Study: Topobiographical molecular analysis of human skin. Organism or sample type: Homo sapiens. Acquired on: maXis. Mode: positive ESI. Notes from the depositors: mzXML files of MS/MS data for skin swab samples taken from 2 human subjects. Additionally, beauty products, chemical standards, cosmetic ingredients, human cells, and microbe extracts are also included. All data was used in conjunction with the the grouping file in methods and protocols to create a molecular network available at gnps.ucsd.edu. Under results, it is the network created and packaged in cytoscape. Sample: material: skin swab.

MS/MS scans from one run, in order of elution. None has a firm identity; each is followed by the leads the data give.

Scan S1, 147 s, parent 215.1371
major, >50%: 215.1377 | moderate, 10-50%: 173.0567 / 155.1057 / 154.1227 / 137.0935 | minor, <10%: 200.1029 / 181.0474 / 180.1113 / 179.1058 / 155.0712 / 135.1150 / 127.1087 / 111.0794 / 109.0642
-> Best ion formula, uncertain: C10H19N2O3+. A better scan would help confirm this.

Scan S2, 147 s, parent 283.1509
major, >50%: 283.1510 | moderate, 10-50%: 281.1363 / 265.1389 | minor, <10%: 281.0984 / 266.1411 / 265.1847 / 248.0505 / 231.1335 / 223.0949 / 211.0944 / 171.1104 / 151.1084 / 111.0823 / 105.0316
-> Best ion formula, uncertain: C15H23O5+. A better scan would help confirm this.

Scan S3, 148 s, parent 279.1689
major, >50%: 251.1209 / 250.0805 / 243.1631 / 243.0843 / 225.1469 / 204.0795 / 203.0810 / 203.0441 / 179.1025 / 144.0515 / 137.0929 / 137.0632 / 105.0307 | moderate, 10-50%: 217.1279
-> Ion formula C15H23N2O3+; adduct and structure open. A better scan would help confirm this. Some main peaks are unassigned, so the spectrum may be mixed.

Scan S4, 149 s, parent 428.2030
major, >50%: 428.1990 [C17H35NO9P+ precursor] / 265.1434 [C15H21O4+] / 184.0722 [C5H15NO4P+] | moderate, 10-50%: 426.4441 / 426.1949 / 305.7037 / 266.1465 / 247.1285 [C15H19O3+] / 193.0811 / 185.0748 / 143.0843 [C11H11+] / 136.0758 [C8H10NO+] / 124.9977 [C2H6O4P+] / 111.0404
-> Tentatively the lipid LPC 9:1;O2 (C17H34NO9P, [M+H]+). A better scan would help confirm this.

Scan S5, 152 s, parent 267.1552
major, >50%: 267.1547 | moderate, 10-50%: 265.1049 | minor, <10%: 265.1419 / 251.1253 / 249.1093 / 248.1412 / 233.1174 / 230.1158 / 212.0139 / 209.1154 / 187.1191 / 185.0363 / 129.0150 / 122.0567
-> Best ion formula, uncertain: C13H24NaO4+. A better scan would help confirm this.

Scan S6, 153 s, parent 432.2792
major, >50%: 415.2518 [C18H39O10+ (loss of NH3)] | moderate, 10-50%: 432.2780 [C18H42NO10+ precursor] / 416.2565 / 221.1355 [C10H21O5+ (*CCOCCOCCOCCOCCO)] / 177.1104 [C8H17O4+ (*CCOCCOCCOCCO)] / 133.0838 [C6H13O3+ (*CCOCCOCCO)] | minor, <10%: 417.2596 / 401.1418 / 397.2393 [C18H37O9+ (loss of H2O + NH3)] / 372.2370 / 371.2283 [C16H35O9+ (*OCCOCCOCCOCCOCCOCCOCCOCCO)] / 251.1242 / 250.0842 / 229.1217 [C15H17O2+]
-> [M+NH4]+ of C18H38O10, probably Nonaethylene glycol, OCCOCCOCCOCCOCCOCCOCCOCCOCCO. Likely class: Organooxygen compounds.
Chance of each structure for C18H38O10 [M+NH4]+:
- Nonaethylene glycol, OCCOCCOCCOCCOCCOCCOCCOCCOCCO, p=80%
- something else, p=20%

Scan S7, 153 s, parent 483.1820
major, >50%: 483.1827 [C21H32NaO11+ precursor] | moderate, 10-50%: 327.1178 [C19H19O5+] / 316.1240 / 315.1198 / 297.1089 [C18H17O4+] / 283.1501 / 281.1342 / 225.1034 / 138.0614 / 137.0580 / 120.0786 | minor, <10%: 451.1687 / 267.1439 [C11H23O7+] / 211.0737
-> [M+Na]+ of C21H32O11; probably CC(CCc1ccc(O)cc1)OC1OC(COC2OCC(O)(CO)C2O)C(O)C(O)C1O or a near isomer. This ion alone may not settle the call.

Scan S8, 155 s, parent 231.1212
major, >50%: 231.1207 [C11H19O5+ precursor] / 213.1121 [C11H17O4+ (loss of H2O)] / 157.0847 [C8H13O3+ (loss of C3H6O2)] | moderate, 10-50%: 214.1201 / 195.0972 / 175.0950 [C8H15O4+ (loss of C3H4O)] / 139.0733 [C8H11O2+ (loss of C3H8O3)] / 129.0886 [C7H13O2+] / 111.0795 [C7H11O+] | minor, <10%: 215.1162 / 178.0997 / 167.1041 [C10H15O2+ (loss of CH2O2 + H2O)] / 158.0896 / 115.0566
-> Best ion formula, uncertain: C11H19O5+. A better scan would help confirm this.

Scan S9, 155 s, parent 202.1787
major, >50%: 202.1784 [C11H24NO2+ precursor] / 143.1049 [C8H15O2+ (loss of C3H9N)] | moderate, 10-50%: 158.1170 [C8H16NO2+ (loss of C3H8)] / 144.1085 | minor, <10%: 183.0754 / 167.0987 / 159.0352 / 156.0755 / 151.0717 / 145.1033 / 141.0903 / 125.0565 / 105.0662 / 97.0649 [C6H9O+]
-> Best ion formula, uncertain: C11H24NO2+. A better scan would help confirm this.

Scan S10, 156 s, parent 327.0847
major, >50%: 327.0859 [C18H15O6+ precursor] | moderate, 10-50%: 325.1611 / 176.0391 / 175.0381 [C10H7O3+] / 163.0350 / 147.0432 [C9H7O2+] / 123.0433 [C7H7O2+] | minor, <10%: 325.1238 / 205.0471 [C11H9O4+] / 165.0596 / 127.0735 / 119.0497 [C8H7O+] / 115.0525 [C9H7+] / 107.0489 [C7H7O+]
-> Best ion formula, uncertain: C18H15O6+. A better scan would help confirm this.

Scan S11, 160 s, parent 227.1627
major, >50%: 209.1523 [C13H21O2+ (loss of H2O)] / 151.1109 [C10H15O+ (loss of C3H8O2)] | moderate, 10-50%: 210.1526 / 209.1156 / 207.1356 / 192.1441 / 191.1414 [C13H19O+ (loss of 2 H2O)] / 173.1318 [C13H17+ (loss of 3 H2O)] / 133.1009 [C10H13+ (loss of C3H10O3)] / 127.1118 [C8H15O+] / 123.0790 [C8H11O+] / 121.1008 [C9H13+] / 111.0791 [C7H11O+] / 99.0426 [C5H7O2+]
-> Best ion formula, uncertain: C13H23O3+.

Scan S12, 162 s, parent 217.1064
major, >50%: 217.1059 [C10H17O5+ precursor] / 173.0798 [C8H13O4+ (loss of C2H4O)] | moderate, 10-50%: 155.0687 [C8H11O3+ (loss of C2H6O2)] / 111.0428 [C6H7O2+] | minor, <10%: 199.0950 [C10H15O4+ (loss of H2O)] / 174.0827 / 129.0532 [C6H9O3+ (loss of C4H8O2)]
-> Tentatively Lactone G (AA-DEG), O=C1CCCCC(=O)OCCOCCO1 (C10H16O5, [M+H]+). A better scan would help confirm this.
Chance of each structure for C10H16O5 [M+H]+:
- Lactone G (AA-DEG), O=C1CCCCC(=O)OCCOCCO1, p=51%
- something else, p=49%

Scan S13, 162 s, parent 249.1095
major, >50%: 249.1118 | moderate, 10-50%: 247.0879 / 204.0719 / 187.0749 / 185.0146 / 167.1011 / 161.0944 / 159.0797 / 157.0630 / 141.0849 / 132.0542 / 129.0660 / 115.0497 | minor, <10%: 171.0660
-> Best ion formula, uncertain: C14H17O4+. A better scan would help confirm this.

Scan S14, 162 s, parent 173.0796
major, >50%: 173.0796 [C8H13O4+ precursor] / 155.0681 [C8H11O3+ (loss of H2O)] | moderate, 10-50%: 112.0443 / 111.0425 [C6H7O2+ (loss of C2H6O2)] | minor, <10%: 171.0966 / 156.0707 / 137.0957 / 135.0433 / 129.0538 [C6H9O3+ (loss of C2H4O)] / 127.0741 [C7H11O2+ (loss of CH2O2)] / 113.0569 / 109.1016 / 101.0574 [C5H9O2+ (loss of C3H4O2)] / 92.0542
-> Likely formula C8H12O4 ([M+H]+, ion C8H13O4+).
Chance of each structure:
- 6-(2-hydroxyethoxy)-6-oxohexanoic acid, O=C(O)CCCCC(=O)OCCO as [M+H-H2O]+, p=10%
- 1,4-dioxecane-5,10-dione, O=C1CCCCC(=O)OCCO1 as [M+H]+, p=9%
- something else, p=81%

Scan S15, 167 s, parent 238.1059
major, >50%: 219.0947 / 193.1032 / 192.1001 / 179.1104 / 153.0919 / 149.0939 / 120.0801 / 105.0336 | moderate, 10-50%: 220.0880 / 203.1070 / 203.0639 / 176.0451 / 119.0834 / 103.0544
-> Ion formula C12H16NO4+; adduct and structure open. A better scan would help confirm this. Some main peaks are unassigned, so the spectrum may be mixed.

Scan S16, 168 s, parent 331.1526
major, >50%: 287.1268 [C17H19O4+ (loss of C2H4O)] / 151.0729 [C9H11O2+] / 149.0585 [C9H9O2+] | moderate, 10-50%: 313.1411 [C19H21O4+ (loss of H2O)] / 288.1325 / 285.1088 [C17H17O4+ (loss of C2H6O)] / 255.1004 [C16H15O3+ (loss of C3H8O2)] / 253.1209 [C17H17O2+ (loss of C2H6O3)] / 227.0688 [C14H11O3+] / 221.0963 [C16H13O+] / 192.0929 / 189.0902 [C12H13O2+] / 137.0582 [C8H9O2+] / 105.0322 [C7H5O+]
-> Likely formula C19H22O5 ([M+H]+, ion C19H23O5+).

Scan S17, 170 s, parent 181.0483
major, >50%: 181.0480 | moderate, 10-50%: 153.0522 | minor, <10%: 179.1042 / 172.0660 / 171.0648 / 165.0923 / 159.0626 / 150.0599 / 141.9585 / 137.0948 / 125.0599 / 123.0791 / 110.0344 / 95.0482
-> Best ion formula, uncertain: C9H9O4+. A better scan would help confirm this.

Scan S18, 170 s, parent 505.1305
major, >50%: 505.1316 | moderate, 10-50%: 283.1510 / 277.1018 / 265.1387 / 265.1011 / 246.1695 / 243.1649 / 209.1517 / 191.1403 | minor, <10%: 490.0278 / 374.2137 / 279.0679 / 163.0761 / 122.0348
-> Best ion formula, uncertain: C22H26NaO12+. This ion alone may not settle the call.

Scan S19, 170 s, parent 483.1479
major, >50%: 181.0483 [C9H9O4+] | moderate, 10-50%: 343.0958 / 325.0908 [C15H17O8+] / 265.1346 / 261.0934 [C11H17O7+] / 239.0921 [C12H15O5+] / 231.0632 [C13H11O4+] / 115.0524 [C9H7+] | minor, <10%: 283.1451 / 266.1450 / 265.0995 [C21H13+] / 241.0696 [C11H13O6+] / 199.0552 / 137.0609
-> Best ion formula, uncertain: C22H27O12+. This ion alone may not settle the call.

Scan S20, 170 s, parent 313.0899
major, >50%: 149.0577 [C9H9O2+] / 105.0311 [C7H5O+] | moderate, 10-50%: 295.0742 / 277.1195 / 275.1607 / 249.0841 / 237.0874 / 211.0773 / 202.0753 / 151.0366 [C8H7O3+] / 125.0968 [C8H13O+] / 109.0640 [C7H9O+] / 108.0213 / 95.0840 [C7H11+]
-> Best ion formula, uncertain: C14H17O8+. A better scan would help confirm this.

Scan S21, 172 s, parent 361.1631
major, >50%: 163.0729 [C10H11O2+] | moderate, 10-50%: 327.1753 / 189.0900 [C12H13O2+] / 164.0767 / 128.0593 / 106.0353 / 105.0323 [C7H5O+] | minor, <10%: 257.1122 / 241.1457 / 210.0731 / 187.0784 / 185.1167 [C10H17O3+] / 181.0451 / 147.0497
-> Best ion formula, uncertain: C20H25O6+.

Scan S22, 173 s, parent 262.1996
major, >50%: 227.1628 [C13H23O3+ (loss of H2O + NH3)] / 209.1515 [C13H21O2+ (loss of 2 H2O + NH3)] / 182.1046 | moderate, 10-50%: 235.0611 / 228.1658 / 127.1108 [C8H15O+] / 109.1006 [C8H13+] | minor, <10%: 255.1409 / 237.0976 / 225.1427 / 191.1431 [C13H19O+ (loss of H9NO3)] / 169.1199 [C10H17O2+ (loss of C3H11NO2)] / 151.1095 [C10H15O+] / 126.0433
-> Likely formula C13H24O4 ([M+NH4]+, ion C13H28NO4+). A better scan would help confirm this.

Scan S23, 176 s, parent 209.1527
major, >50%: 209.1507 [C13H21O2+ precursor] / 151.1091 [C10H15O+ (loss of C3H6O)] / 123.0791 [C8H11O+ (loss of C5H10O)] / 109.0996 [C8H13+] | moderate, 10-50%: 193.0811 / 191.1409 [C13H19O+ (loss of H2O)] / 173.1301 [C13H17+ (loss of 2 H2O)] / 167.1433 [C11H19O+ (loss of C2H2O)] / 153.0882 [C9H13O2+ (loss of C4H8)] / 149.1288 / 133.0997 [C10H13+ (loss of C3H8O2)] / 131.0798 / 128.0571 / 127.1122 [C8H15O+ (loss of C5H6O)]
-> Best ion formula, uncertain: C13H21O2+.
Chance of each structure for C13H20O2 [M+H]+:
- CC(=O)C=CC12OC1(C)CCCC2(C)C, p=37%
- 2,4,4-Trimethyl-3-(3-oxobutyl)cyclohex-2-enone, CC(=O)CCC1=C(C)C(=O)CCC1(C)C, p=3%
- something else, p=60%

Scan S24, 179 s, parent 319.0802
major, >50%: 167.0332 [C8H7O4+] | moderate, 10-50%: 319.0763 [C16H15O7+ precursor] / 209.0397 / 197.0448 [C9H9O5+] / 179.0305 / 168.0342 / 165.0513 / 165.0175 [C8H5O4+] / 147.0423 [C9H7O2+] / 123.0426 [C7H7O2+] | minor, <10%: 317.1349 / 183.0264 [C8H7O5+] / 133.0829 / 119.0476 [C8H7O+]
-> Best ion formula, uncertain: C16H15O7+.

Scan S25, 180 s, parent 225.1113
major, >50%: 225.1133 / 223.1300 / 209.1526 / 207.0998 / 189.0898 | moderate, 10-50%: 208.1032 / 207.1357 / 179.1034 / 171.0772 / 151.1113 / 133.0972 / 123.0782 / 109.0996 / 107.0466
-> Best ion formula, uncertain: C12H17O4+.

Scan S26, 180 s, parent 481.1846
major, >50%: 137.0582 [C8H9O2+] | moderate, 10-50%: 433.1620 [C26H25O6+ (loss of CH4O2)] / 422.1700 / 421.1604 [C25H25O6+ (loss of C2H4O2)] / 315.1186 / 297.1079 [C18H17O4+] / 285.1116 [C17H17O4+] / 265.0834 [C17H13O3+] / 194.0710 | minor, <10%: 321.1293 / 299.1132 / 298.1131 / 237.0890 [C16H13O2+] / 165.0671 [C13H9+]
-> Best ion formula, uncertain: C27H29O8+. A better scan would help confirm this.

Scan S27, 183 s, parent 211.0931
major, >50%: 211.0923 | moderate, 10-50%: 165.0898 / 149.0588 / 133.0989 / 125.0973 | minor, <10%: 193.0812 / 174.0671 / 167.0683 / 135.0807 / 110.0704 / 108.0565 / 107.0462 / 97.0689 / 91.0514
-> Ion formula C9H16NaO4+; adduct and structure open. This ion alone may not settle the call.

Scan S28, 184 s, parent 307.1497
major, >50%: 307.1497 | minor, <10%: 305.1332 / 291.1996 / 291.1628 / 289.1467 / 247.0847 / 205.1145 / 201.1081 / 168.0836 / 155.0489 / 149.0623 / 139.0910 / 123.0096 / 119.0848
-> Best ion formula, uncertain: C15H24NaO5+. This ion alone may not settle the call.

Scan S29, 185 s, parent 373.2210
major, >50%: 211.1679 [C13H23O2+] | moderate, 10-50%: 212.1689 / 193.1572 [C13H21O+] / 175.1457 [C13H19+] / 135.1149 [C10H15+] / 109.1006 [C8H13+] | minor, <10%: 219.0670 / 209.1516 [C13H21O2+] / 179.0668 / 151.1470 [C11H19+] / 138.1001 / 123.0808 [C8H11O+] / 119.0836 [C9H11+] / 107.0820
-> Tentatively CC1=C(CCC(C)OC2OC(CO)C(O)C(O)C2O)C(C)(C)CC(=O)C1 or a related isomer (C19H32O7, [M+H]+).
Chance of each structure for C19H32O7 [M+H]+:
- CC1=C(CCC(C)OC2OC(CO)C(O)C(O)C2O)C(C)(C)CC(=O)C1, p=54%
- something else, p=46%
